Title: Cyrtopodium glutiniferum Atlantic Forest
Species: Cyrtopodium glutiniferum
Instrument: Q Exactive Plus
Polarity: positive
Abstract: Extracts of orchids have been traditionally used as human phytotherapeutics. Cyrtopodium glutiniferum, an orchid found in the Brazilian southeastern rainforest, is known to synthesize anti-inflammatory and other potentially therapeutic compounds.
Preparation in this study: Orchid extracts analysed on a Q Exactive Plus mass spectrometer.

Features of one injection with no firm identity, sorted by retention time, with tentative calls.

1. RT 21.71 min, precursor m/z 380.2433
193.1228 [1000] <C12H17O2+>
151.0757 [652] <C9H11O2+>
380.2419 [476] <precursor>
291.1951 [397]
90.0555 [283] <C3H8NO2+>
256.1551 [196] <C13H22NO4+>
228.1597 [194] <C12H22NO3+>
282.1716 [149] <C15H24NO4+>
264.1608 [127] <C15H22NO3+>
362.2332 [127] <C21H32NO4+>
107.0859 [110] <C8H11+>
163.1116 [108] <C11H15O+>
121.1014 [107] <C9H13+>
71.0862 [98] <C5H11+>
194.1262 [96]
95.0860 [89] <C7H11+>
263.2004 [82]
79.0549 [81] <C6H7+>
120.0661 [81] <C4H10NO3+>
81.0704 [71] <C6H9+>
292.2006 [69]
102.0553 [67] <C4H8NO2+>
Call: C21H34NO5+; most likely C21H33NO5 as [M+H]+. No structure assigned. Estimated probability 0.87.

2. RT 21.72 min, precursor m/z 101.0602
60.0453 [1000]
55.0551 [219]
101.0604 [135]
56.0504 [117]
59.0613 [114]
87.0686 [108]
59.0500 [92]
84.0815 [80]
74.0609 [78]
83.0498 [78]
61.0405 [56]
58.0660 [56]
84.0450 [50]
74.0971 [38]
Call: Ion formula probably C5H9O2+. Some main peaks are unassigned, so the spectrum may be mixed.

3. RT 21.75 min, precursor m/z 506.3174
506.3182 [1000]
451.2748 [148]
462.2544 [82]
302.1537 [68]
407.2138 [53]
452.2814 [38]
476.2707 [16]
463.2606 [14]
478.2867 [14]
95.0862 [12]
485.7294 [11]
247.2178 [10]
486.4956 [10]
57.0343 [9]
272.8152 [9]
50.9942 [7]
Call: Ion formula probably C34H40N3O+.

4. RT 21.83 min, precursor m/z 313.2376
175.0970 [1000] <C8H15O4+>
268.2641 [814]
81.0706 [667] <C6H9+>
83.0863 [622] <C6H11+>
95.0862 [578] <C7H11+>
71.0863 [440] <C5H11+>
67.0551 [355] <C5H7+>
165.1278 [353] <C11H17O+>
277.2168 [350] <C18H29O2+>
99.0811 [302] <C6H11O+>
111.0810 [285] <C7H11O+>
137.1329 [240] <C10H17+>
135.1172 [217] <C10H15+>
231.2111 [208] <C17H27+>
69.0707 [203] <C5H9+>
179.1435 [202] <C12H19O+>
93.0705 [187] <C7H9+>
161.1328 [145] <C12H17+>
295.2275 [130] <C18H31O3+>
79.0549 [130] <C6H7+>
55.0551 [130] <C4H7+>
157.0862 [122] <C8H13O3+>
Call: C18H33O4+; most likely C18H32O4 as [M+H]+. No structure assigned. Estimated probability 0.78.

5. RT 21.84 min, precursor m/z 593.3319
593.3318 [1000] <precursor>
367.1632 [329] <C16H23N4O6+>
480.2478 [235] <C25H35N3NaO5+>
112.0376 [127] <C3H7NNaO2+>
381.1801 [113] <C20H26N2NaO4+>
481.2511 [79]
368.1684 [74]
494.2642 [63] <C26H37N3NaO5+>
434.2427 [28] <C24H33N3NaO3+>
321.1572 [23] <C15H21N4O4+>
296.1262 [22]
495.2670 [19]
350.1638 [17]
335.1782 [17]
110.1283 [15]
401.2779 [15] <C19H37N4O5+>
262.2704 [14]
164.0656 [14]
225.1224 [13] <C9H18N2NaO3+>
67.0242 [13]
76.9195 [13]
64.9422 [12]
Call: Ion formula probably C31H46N4NaO6+. Estimated probability 0.68.

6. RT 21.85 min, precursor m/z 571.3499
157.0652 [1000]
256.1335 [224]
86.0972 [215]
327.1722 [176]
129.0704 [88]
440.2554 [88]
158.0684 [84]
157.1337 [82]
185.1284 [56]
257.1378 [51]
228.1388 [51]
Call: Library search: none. No confident formula. Low-mass fragments fit 157.0652 C11H9O+, 129.0704 C10H9+, 86.0972 C5H12N+.

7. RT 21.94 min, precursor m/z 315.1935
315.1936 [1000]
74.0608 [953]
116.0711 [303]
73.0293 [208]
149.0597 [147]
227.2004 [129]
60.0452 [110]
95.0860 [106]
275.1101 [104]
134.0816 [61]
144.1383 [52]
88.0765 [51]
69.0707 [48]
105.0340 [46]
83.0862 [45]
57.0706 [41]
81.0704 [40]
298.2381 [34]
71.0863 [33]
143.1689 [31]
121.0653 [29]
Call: Ion formula C18H28NaO3+; adduct and structure open. Another ion of the same compound would help confirm this.

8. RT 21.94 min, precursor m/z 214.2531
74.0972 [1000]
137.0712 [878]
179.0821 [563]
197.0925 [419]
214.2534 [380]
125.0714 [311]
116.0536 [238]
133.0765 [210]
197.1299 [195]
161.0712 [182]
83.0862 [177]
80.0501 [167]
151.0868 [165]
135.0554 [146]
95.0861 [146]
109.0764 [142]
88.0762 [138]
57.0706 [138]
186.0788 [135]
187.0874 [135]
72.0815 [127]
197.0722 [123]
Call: C14H32N+; most likely C14H31N as [M+H]+. No structure assigned. Some main peaks are unassigned, so the spectrum may be mixed.

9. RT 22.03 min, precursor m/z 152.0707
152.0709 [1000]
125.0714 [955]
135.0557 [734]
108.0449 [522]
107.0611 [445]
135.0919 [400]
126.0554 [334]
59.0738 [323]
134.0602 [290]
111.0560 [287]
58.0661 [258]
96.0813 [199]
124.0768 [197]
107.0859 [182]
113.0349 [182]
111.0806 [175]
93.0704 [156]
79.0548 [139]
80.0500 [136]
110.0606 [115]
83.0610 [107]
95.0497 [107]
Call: Ion formula C8H10NO2+; adduct and structure open.

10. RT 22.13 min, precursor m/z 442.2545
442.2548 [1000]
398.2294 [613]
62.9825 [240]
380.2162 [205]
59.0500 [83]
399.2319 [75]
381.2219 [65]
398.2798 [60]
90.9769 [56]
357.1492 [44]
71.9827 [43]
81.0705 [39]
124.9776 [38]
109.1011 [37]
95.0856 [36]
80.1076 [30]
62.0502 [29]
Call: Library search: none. No confident formula. Low-mass fragments fit 95.0856 C7H11+, 81.0705 C6H9+.

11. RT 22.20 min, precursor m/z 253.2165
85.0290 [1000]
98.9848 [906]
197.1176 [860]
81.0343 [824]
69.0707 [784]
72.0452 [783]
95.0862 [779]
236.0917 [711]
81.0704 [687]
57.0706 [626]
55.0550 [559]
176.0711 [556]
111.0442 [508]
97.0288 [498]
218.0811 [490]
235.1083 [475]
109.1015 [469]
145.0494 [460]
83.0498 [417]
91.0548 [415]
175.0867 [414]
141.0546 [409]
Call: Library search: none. No confident formula. Low-mass fragments fit 111.0442 C6H7O2+, 109.1015 C8H13+, 97.0288 C5H5O2+, 95.0862 C7H11+, 85.0290 C4H5O2+, 83.0498 C5H7O+, 81.0704 C6H9+, 81.0343 C5H5O+.

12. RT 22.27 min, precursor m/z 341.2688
295.2269 [1000]
341.2679 [397] <precursor>
71.0863 [332] <C5H11+>
277.2173 [307] <C18H29O2+>
141.1277 [304] <C9H17O+>
301.1411 [290]
325.2012 [273]
95.0861 [249] <C7H11+>
57.0706 [233] <C4H9+>
81.0704 [233] <C6H9+>
99.0808 [221] <C6H11O+>
69.0704 [202] <C5H9+>
296.2301 [202]
279.1945 [194]
93.0702 [192] <C7H9+>
67.0550 [183] <C5H7+>
109.1017 [181] <C8H13+>
107.0861 [179] <C8H11+>
323.2584 [154]
79.0550 [105] <C6H7+>
97.1015 [103] <C7H13+>
145.1014 [89] <C11H13+>
Call: C20H37O4+; most likely C20H36O4 as [M+H]+. No structure assigned. Estimated probability 0.92.

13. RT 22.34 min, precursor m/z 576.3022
559.2764 [1000] <C27H43O12+>
187.0969 [837] <C9H15O4+>
111.0446 [578] <C6H7O2+>
129.0550 [570] <C6H9O3+>
101.0602 [306] <C5H9O2+>
560.2787 [281]
83.0498 [232] <C5H7O+>
576.3030 [225] <precursor>
169.0861 [218] <C9H13O3+>
227.1284 [154] <C12H19O4+>
373.1849 [130]
147.0653 [83] <C6H11O4+>
188.1005 [76]
55.0551 [68] <C4H7+>
85.0288 [60] <C4H5O2+>
95.0860 [33]
Call: C27H46NO12+; most likely C27H42O12 as [M+NH4]+. No structure assigned. Estimated probability 0.90.

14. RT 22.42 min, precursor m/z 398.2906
357.1484 [1000]
120.0659 [818] <C4H10NO3+>
74.0608 [685] <C3H8NO+>
398.2904 [558] <precursor>
102.0556 [505] <C4H8NO2+>
380.2809 [333] <C22H38NO4+>
358.1499 [300]
81.0704 [146] <C6H9+>
381.2848 [120]
109.1014 [119] <C8H13+>
69.0706 [88] <C5H9+>
67.0554 [78] <C5H7+>
358.9414 [71]
121.1015 [70] <C9H13+>
119.0859 [69] <C9H11+>
332.9767 [68]
188.9353 [67]
95.0863 [65] <C7H11+>
138.8200 [60]
77.0966 [52]
Call: C22H40NO5+; most likely C22H39NO5 as [M+H]+. No structure assigned. Class: Carboxylic acids and derivatives. Estimated probability 0.76.

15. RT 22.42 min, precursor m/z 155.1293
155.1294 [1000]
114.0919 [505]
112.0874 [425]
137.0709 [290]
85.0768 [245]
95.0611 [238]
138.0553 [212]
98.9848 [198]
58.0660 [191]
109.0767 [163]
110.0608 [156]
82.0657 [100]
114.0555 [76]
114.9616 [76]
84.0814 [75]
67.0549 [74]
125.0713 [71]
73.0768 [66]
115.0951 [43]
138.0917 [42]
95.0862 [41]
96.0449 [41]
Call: C7H15N4+; most likely C7H14N4 as [M+H]+. No structure assigned.
